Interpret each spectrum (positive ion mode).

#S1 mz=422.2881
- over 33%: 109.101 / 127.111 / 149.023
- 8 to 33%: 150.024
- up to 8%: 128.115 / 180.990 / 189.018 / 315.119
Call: Tentative composition C24H40NO5+. Elutes at 476 s.
Fragment ions: 149.023 = C8H5O3+; 127.111 = C8H15O+; 109.101 = C8H13+

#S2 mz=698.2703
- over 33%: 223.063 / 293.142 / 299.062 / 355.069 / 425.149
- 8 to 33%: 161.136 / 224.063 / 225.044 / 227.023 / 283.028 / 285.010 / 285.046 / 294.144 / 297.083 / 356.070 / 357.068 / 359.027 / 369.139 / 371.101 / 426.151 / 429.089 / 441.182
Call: Likely siloxane background ion. Elutes at 602 s.

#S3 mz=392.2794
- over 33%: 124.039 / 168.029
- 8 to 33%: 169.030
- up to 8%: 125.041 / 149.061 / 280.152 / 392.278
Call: Tentative composition C23H38NO4+. Elutes at 534 s.
Fragment ions: 392.278 = C23H38NO4+ precursor; 280.152 = C15H22NO4+ (C8H16 lost); 168.029 = C7H6NO4+; 124.039 = C6H6NO2+
Ranked candidates for C23H37NO4 [M+H]+: hexadecyl 4-nitrobenzoate, CCCCCCCCCCCCCCCCOC(=O)c1ccc([N+](=O)[O-])cc1 (12%); not listed (88%)

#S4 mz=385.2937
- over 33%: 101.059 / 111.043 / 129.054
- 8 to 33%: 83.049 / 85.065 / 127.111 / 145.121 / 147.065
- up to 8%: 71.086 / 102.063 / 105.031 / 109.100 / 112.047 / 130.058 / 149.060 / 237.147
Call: Tentative composition C22H41O5+. Elutes at 488 s.
Fragment ions: 147.065 = C6H11O4+; 145.121 = C8H17O2+; 129.054 = C6H9O3+; 127.111 = C8H15O+; 111.043 = C6H7O2+; 101.059 = C5H9O2+; 85.065 = C5H9O+; 83.049 = C5H7O+

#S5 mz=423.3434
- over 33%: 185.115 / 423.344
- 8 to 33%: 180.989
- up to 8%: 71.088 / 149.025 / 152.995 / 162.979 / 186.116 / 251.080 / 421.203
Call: Tentative composition C24H48NaO4+. Class: Fatty Acyls. Elutes at 582 s.
Fragment ions: 423.344 = C24H48NaO4+ precursor; 185.115 = C8H18NaO3+
Ranked candidates for C24H48O4 [M+Na]+: 2-(2-butoxyethoxy)ethyl hexadecanoate, CCCCCCCCCCCCCCCC(=O)OCCOCCOCCCC (12%); not listed (88%)

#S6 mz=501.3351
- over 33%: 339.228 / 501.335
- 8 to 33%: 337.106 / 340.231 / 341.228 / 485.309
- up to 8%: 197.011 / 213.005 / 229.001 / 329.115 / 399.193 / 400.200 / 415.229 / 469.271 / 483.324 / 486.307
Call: Formula candidates: C26H49N2O5S+ (score 0.42, explains 71%). Elutes at 577 s.

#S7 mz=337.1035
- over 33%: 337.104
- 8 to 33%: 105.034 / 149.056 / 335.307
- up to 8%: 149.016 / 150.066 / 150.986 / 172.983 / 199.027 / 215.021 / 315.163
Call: Tentative composition C18H18NaO5+. Another ion of the same compound would help confirm this. Elutes at 483 s.

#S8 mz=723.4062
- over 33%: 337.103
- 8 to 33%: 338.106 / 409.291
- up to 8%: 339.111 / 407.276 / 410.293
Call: Formula candidates: C42H59O10+ (score 0.09, explains 94%). Elutes at 505 s.

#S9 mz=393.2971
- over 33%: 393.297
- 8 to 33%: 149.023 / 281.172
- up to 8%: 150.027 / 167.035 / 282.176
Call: Likely Di(2-ethylhexyl) adipate, CCCCC(CC)COC(=O)CCCCC(=O)OCC(CC)CCCC (C22H42O4, [M+Na]+). Elutes at 553 s.

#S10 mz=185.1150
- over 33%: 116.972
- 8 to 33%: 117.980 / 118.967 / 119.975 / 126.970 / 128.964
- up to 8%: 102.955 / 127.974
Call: Likely inorganic or metal-containing ion. Elutes at 605 s.

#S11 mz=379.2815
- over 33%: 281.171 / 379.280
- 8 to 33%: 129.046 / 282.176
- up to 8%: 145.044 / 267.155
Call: Tentative composition C21H40NaO4+. Elutes at 539 s.
Fragment ions: 379.280 = C21H40NaO4+ precursor; 281.171 = C14H26NaO4+ (C7H14 lost); 267.155 = C13H24NaO4+ (C8H16 lost)
Ranked candidates for C21H40O4 [M+Na]+: 6-O-heptan-4-yl 1-O-octyl hexanedioate, CCCCCCCCOC(=O)CCCCC(=O)OC(CCC)CCC (11%); 6-O-heptan-3-yl 1-O-octyl hexanedioate, CCCCCCCCOC(=O)CCCCC(=O)OC(CC)CCCC (4%); not listed (85%)

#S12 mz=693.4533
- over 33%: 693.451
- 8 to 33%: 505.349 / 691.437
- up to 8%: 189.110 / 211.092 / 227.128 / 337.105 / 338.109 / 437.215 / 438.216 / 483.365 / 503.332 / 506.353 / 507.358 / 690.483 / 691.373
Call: Tentative composition C37H66NaO10+. Elutes at 542 s.
Fragment ions: 693.451 = C37H66NaO10+ precursor; 503.332 = C28H48NaO6+ (C9H18O4 lost); 437.215 = C21H34NaO8+; 211.092 = C9H16NaO4+

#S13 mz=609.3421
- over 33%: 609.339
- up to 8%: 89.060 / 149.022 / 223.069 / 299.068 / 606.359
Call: Tentative composition C34H50NaO8+. This scan alone may not settle the call. Elutes at 594 s.

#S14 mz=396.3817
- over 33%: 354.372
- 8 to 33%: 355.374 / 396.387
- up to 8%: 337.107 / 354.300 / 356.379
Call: Tentative composition C25H50NO2+. Elutes at 539 s.
Fragment ions: 396.387 = C25H50NO2+ precursor; 354.372 = C23H48NO+ (C2H2O lost)

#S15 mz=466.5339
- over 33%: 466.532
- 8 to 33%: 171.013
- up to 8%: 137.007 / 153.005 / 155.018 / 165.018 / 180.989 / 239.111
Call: Tentative composition C32H68N+. This scan alone may not settle the call. Elutes at 562 s.

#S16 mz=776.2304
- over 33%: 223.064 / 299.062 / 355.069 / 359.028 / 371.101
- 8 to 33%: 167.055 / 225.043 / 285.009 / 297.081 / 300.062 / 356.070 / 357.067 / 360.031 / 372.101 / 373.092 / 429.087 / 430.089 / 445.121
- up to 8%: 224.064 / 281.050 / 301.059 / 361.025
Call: Likely siloxane background ion. Elutes at 604 s.

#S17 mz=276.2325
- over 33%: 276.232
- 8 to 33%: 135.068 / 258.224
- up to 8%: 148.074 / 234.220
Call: Ion C18H30NO+, likely [M+H]+ of C18H29NO; structure open. Elutes at 534 s.
Fragment ions: 276.232 = C18H30NO+ precursor; 258.224 = C18H28N+ (H2O lost); 234.220 = C16H28N+ (C2H2O lost); 148.074 = C9H10NO+ (C9H20 lost)

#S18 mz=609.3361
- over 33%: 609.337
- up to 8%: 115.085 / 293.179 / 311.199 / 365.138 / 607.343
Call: Tentative composition C34H50NaO8+. This scan alone may not settle the call. Elutes at 518 s.

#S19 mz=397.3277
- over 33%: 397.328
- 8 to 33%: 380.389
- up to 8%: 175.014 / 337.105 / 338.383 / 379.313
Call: Tentative composition C24H45O4+. This scan alone may not settle the call. Elutes at 530 s.

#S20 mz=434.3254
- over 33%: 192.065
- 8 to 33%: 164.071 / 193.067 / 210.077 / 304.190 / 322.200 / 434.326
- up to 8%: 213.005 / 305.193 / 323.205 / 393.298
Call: Tentative composition C26H44NO4+. Elutes at 566 s.
Fragment ions: 434.326 = C26H44NO4+ precursor; 393.298 = C24H41O4+ (C2H3N lost); 322.200 = C18H28NO4+ (C8H16 lost); 304.190 = C18H26NO3+ (C8H18O lost); 210.077 = C10H12NO4+; 192.065 = C10H10NO3+; 164.071 = C9H10NO2+

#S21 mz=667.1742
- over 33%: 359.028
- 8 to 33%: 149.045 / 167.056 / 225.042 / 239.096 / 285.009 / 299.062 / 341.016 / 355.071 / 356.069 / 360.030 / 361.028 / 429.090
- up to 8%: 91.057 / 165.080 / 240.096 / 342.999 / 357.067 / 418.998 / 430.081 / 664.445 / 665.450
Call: Likely siloxane background ion. Elutes at 576 s.

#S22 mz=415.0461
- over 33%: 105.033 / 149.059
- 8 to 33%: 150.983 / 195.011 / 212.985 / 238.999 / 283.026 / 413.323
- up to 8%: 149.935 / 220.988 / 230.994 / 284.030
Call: Formula candidates: C18H16NaO8S+ (score 0.36, explains 87%); C19H16ClN4OS2+ (score 0.10, explains 92%). Elutes at 495 s.

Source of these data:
Instrument: maXis
This injection: method: C18 RP-UPLC maXis Impact positive mode; run type: blank
